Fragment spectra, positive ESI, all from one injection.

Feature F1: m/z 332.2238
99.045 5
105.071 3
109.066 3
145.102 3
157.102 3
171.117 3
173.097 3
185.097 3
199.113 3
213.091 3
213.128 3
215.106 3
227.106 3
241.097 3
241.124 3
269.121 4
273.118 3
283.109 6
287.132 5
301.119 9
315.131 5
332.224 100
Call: Ion formula probably C20H30NO3+. Elutes at 4.7 min.

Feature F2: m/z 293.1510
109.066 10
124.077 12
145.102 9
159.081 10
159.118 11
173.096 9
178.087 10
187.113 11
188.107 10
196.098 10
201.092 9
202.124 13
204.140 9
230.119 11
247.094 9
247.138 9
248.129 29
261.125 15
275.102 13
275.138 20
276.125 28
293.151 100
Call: Neutral losses: NH3 to 276.125, CH4O to 261.125, CH3NO to 248.129. C15H21N2O4+; most likely C15H20N2O4 as [M+H]+. No structure assigned. Elutes at 4.8 min.
Chance of each structure for C15H20N2O4 [M+H]+: 0.37 Bripiodionen, CC(C)C1OC(=C2C(=O)C(CC(N)=O)N=C2O)C=CC1C; 0.63 other

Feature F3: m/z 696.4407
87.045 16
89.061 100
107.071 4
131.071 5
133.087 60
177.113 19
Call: [M+NH4]+ of C30H62O16, probably HO-PEG15-OH, OCCOCCOCCOCCOCCOCCOCCOCCOCCOCCOCCOCCOCCOCCOCCO. Likely class: Organooxygen compounds. Elutes at 4.8 min.
Chance of each structure for C30H62O16 [M+NH4]+: 0.87 HO-PEG15-OH, OCCOCCOCCOCCOCCOCCOCCOCCOCCOCCOCCOCCOCCOCCOCCO; 0.13 other

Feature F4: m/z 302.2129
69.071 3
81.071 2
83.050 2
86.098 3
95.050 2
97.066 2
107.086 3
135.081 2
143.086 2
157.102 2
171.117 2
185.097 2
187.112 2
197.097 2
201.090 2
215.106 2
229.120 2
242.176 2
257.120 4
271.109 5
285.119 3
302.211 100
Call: Ion formula probably C19H28NO2+. This ion alone may not settle the call. Elutes at 4.8 min.

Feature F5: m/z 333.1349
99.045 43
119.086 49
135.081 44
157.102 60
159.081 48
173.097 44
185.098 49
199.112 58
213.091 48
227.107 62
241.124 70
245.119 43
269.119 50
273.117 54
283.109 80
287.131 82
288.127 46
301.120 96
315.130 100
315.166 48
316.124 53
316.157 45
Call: Neutral losses: CH2O2 to 287.131, CH2O2 + H2O to 269.119, C6H8O6 to 157.102. Ion formula probably C18H21O6+. Elutes at 4.8 min.

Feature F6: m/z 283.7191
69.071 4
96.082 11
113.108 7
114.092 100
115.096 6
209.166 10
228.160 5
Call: Unassigned. Elutes at 4.8 min.

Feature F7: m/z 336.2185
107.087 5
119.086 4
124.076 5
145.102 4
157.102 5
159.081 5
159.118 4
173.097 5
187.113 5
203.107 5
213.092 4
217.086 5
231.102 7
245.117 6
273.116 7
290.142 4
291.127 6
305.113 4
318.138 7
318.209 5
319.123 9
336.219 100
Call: Neutral losses: H2O to 318.209. The ion is C19H30NO4+. Elutes at 4.8 min.

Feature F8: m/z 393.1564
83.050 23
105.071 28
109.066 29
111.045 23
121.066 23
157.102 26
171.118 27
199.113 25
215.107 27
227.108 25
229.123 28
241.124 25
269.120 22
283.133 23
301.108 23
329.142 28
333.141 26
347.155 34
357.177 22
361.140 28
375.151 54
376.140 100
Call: Neutral losses: CH2O2 + H2O to 329.142. Small ions: 171.118 C13H15+, 157.102 C12H13+, 121.066 C8H9O+, 111.045 C6H7O2+, 109.066 C7H9O+, 105.071 C8H9+, 83.050 C5H7O+. Elutes at 4.9 min.

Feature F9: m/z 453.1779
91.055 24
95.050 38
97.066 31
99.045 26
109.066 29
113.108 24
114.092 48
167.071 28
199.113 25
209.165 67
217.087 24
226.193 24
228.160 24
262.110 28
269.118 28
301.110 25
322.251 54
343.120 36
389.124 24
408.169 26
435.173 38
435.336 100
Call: Small ions: 114.092 C6H12NO+, 113.108 C6H13N2+, 109.066 C7H9O+, 99.045 C5H7O2+, 97.066 C6H9O+, 95.050 C6H7O+, 91.055 C7H7+. Elutes at 4.9 min.

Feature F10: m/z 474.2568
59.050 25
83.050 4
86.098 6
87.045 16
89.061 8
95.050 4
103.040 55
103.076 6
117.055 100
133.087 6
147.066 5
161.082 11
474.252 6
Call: Tentatively COC(=O)COCCOCCOCCOCCOCCOCCOCCOCC(=O)O (C19H36O12, [M+NH4]+). Likely class: Carboxylic acids and derivatives. A better scan would help confirm this. Elutes at 4.9 min.
Chance of each structure for C19H36O12 [M+NH4]+: 0.64 COC(=O)COCCOCCOCCOCCOCCOCCOCCOCC(=O)O; 0.36 other

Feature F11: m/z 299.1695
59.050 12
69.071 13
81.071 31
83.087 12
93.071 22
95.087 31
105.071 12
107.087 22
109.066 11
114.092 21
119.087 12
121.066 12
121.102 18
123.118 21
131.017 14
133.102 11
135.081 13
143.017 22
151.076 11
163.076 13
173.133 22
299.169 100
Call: Small ions: 123.118 C9H15+, 114.092 C6H12NO+, 107.087 C8H11+, 95.087 C7H11+, 93.071 C7H9+, 83.087 C6H11+, 81.071 C6H9+, 69.071 C5H9+. Elutes at 4.9 min.

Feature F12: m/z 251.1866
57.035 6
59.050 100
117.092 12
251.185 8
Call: Tentatively Tetrapropylene glycol, CC(O)COC(C)COC(C)COC(C)CO (C12H26O5, [M+H]+). Likely class: Organooxygen compounds. Elutes at 4.9 min.
Chance of each structure for C12H26O5 [M+H]+: 0.52 Tetrapropylene glycol, CC(O)COC(C)COC(C)COC(C)CO; 0.07 CC(O)COCC(C)OC(C)COCC(C)O; 0.06 1-[2-[2-(2-hydroxypropoxy)propoxy]propoxy]propan-2-ol, CC(O)COCC(C)OCC(C)OCC(C)O; 0.04 3-[3-[3-(3-hydroxypropoxy)propoxy]propoxy]propan-1-ol, OCCCOCCCOCCCOCCCO; 0.31 other

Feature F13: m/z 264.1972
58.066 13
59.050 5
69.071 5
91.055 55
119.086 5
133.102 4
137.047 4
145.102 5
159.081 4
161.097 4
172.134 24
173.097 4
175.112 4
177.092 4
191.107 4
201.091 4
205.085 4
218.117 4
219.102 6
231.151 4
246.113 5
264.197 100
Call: C16H26NO2+; most likely C16H26NO2 as [M]+. No structure assigned. Likely class: Benzene and substituted derivatives. Elutes at 4.9 min.

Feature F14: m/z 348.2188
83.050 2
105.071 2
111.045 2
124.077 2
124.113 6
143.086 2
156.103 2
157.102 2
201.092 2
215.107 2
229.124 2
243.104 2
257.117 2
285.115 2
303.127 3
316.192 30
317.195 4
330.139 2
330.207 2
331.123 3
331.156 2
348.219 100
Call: Neutral losses: CH4O to 316.192. C20H30NO4+; most likely C20H29NO4 as [M+H]+. No structure assigned. Elutes at 5.0 min.

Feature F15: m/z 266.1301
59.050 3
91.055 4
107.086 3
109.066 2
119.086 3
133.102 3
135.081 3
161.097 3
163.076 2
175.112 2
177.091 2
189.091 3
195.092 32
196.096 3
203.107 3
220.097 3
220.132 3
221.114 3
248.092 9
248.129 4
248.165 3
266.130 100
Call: Small ions: 119.086 C9H11+, 107.086 C8H11+, 91.055 C7H7+, 59.050 C3H7O+. Tentative formulas, best first: C16H16N3O+, score 0.87. Top candidate: [M+H]+ of C16H15N3O. Elutes at 5.0 min.

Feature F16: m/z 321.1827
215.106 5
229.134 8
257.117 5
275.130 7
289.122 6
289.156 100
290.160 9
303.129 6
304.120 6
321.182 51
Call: Neutral losses: CH4O to 289.156. Ion formula probably C17H25N2O4+. A better scan would help confirm this. Elutes at 5.0 min.

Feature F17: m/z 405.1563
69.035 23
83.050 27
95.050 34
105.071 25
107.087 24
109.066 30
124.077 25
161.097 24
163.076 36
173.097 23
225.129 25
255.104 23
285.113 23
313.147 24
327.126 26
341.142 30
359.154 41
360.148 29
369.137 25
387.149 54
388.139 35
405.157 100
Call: Neutral losses: 2 H2O to 369.137, CH2O2 + H2O to 341.142. Ion formula probably C21H25O8+. Elutes at 5.0 min.

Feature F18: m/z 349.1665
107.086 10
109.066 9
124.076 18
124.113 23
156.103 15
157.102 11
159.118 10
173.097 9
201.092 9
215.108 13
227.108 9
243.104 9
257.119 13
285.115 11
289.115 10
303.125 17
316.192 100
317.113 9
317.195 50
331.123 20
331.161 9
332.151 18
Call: Neutral losses: C2H6O to 303.125. C19H25O6+; most likely C19H24O6 as [M+H]+. No structure assigned. Elutes at 5.0 min.

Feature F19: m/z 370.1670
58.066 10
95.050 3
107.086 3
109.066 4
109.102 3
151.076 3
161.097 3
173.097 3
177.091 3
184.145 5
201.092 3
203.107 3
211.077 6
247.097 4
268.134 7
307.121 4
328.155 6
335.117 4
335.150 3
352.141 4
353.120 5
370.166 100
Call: Likely Diacetylmorphine (Heroin), CC(=O)Oc1ccc2c3c1OC1C(OC(C)=O)C=CC4C(C2)N(C)CCC341 or a close isomer (C21H23NO5, [M+H]+). Elutes at 5.0 min.
Chance of each structure for C21H23NO5 [M+H]+: 0.12 Diacetylmorphine (Heroin), CC(=O)Oc1ccc2c3c1OC1C(OC(C)=O)C=CC4C(C2)N(C)CCC341; 0.88 other

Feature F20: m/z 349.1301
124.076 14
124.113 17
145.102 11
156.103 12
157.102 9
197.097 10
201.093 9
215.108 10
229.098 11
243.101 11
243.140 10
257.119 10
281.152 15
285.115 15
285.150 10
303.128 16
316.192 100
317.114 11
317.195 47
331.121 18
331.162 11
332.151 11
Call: Neutral losses: H2O to 331.121, CH2O2 + H2O to 285.115. C18H21O7+; most likely C18H20O7 as [M+H]+. No structure assigned. Elutes at 5.0 min.

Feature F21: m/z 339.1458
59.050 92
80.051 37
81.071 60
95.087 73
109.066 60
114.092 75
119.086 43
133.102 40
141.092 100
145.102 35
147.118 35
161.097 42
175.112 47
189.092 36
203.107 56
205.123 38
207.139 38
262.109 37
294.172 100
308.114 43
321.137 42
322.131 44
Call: Neutral losses: H2O to 321.137. Ion formula probably C17H23O7+. This ion alone may not settle the call. Elutes at 5.0 min.

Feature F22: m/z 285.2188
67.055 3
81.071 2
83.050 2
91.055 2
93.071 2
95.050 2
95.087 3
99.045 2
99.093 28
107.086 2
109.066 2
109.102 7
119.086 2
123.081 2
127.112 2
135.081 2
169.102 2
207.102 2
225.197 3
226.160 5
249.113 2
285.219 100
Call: Neutral losses: C2H4O2 to 225.197. Ion formula probably C15H29N2O3+. Elutes at 5.1 min.

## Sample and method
Listed for the study as a whole: Synechococcus, environmental samples
Instrument: Q Exactive
Sample metadata: method: Pos mode, MS2
Project: Dissolved organic matter and algal extract Interlab Study 2021
Keywords: Marine water, Phytoplankton
